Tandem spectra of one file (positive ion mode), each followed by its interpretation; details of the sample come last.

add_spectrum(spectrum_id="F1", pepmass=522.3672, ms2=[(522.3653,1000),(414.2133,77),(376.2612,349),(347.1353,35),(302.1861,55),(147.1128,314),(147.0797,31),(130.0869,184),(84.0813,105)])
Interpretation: By mass alone: 147.1128 C6H15N2O2+, 130.0869 C6H12NO2+, 84.0813 C5H10N+. Commonly read as 84.0813 (lysine or pipecolate immonium), though other structures fit. Retention time: 0.6 min.

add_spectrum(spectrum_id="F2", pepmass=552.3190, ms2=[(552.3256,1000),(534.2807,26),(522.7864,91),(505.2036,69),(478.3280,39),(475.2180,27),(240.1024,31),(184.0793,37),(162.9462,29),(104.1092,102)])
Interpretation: No annotation. Retention time: 1.6 min.

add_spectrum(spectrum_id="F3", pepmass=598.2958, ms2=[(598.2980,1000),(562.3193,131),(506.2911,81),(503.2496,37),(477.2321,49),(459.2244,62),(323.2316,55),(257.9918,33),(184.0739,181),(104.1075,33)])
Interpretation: Losses from the precursor: HCl to 562.3193. By mass alone: 104.1075 C5H14NO+. Commonly read as 104.1075 (choline), though other structures fit. Retention time: 2.2 min.

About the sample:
Species named by the depositors: Homo sapiens/Rattus norvegicus
This injection: method: QTOF positive mode
Data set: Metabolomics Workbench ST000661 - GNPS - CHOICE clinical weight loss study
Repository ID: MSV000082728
